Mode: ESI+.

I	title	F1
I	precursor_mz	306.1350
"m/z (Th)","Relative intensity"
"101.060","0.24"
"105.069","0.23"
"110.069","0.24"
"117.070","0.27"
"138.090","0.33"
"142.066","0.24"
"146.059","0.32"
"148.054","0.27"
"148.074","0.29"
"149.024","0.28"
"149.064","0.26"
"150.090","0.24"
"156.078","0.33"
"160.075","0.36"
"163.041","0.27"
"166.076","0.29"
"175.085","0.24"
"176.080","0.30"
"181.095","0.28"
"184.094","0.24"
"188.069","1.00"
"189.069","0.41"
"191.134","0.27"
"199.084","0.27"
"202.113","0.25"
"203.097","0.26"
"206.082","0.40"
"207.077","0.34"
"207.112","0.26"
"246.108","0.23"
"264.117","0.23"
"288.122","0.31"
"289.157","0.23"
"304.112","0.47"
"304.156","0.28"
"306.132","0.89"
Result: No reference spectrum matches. No confident formula. By mass alone: 117.070 C9H9+, 101.060 C5H9O2+. Retention time: 1.4 min.

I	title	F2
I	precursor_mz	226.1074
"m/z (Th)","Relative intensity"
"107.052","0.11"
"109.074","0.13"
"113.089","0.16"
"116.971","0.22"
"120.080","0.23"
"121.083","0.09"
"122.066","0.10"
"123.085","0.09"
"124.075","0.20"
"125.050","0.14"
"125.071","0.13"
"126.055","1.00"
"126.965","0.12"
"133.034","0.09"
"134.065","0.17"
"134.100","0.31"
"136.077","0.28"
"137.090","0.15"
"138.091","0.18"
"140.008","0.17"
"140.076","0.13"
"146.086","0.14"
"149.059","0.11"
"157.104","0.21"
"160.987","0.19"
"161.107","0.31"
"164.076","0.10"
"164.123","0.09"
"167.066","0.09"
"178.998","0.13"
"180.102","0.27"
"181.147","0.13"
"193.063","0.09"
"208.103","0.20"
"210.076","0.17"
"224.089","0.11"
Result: Tentative composition C11H16NO4+. This scan alone may not settle the call. Much of the strong signal is not assigned to this ion. Retention time: 1.4 min.

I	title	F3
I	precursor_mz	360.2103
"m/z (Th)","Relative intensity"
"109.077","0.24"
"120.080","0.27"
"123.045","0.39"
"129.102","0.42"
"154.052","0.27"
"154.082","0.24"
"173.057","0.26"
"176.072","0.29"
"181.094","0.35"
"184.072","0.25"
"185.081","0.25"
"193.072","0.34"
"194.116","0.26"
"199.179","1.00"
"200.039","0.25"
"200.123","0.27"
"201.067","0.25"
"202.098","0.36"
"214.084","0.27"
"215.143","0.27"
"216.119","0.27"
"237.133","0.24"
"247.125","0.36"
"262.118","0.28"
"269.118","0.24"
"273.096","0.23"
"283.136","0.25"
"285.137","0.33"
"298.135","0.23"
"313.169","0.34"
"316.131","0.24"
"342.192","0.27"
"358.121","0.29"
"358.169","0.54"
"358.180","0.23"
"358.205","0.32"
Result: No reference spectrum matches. No confident formula. By mass alone: 129.102 C6H13N2O+, 120.080 C8H10N+. Often a marker: 120.080 (phenylalanine immonium); isomers are possible. Retention time: 1.5 min.

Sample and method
Species: Homo sapiens
Instrument: maXis
Material: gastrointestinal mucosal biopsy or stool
Method: aqueous extract, maXis
Project: Human dataset
MassIVE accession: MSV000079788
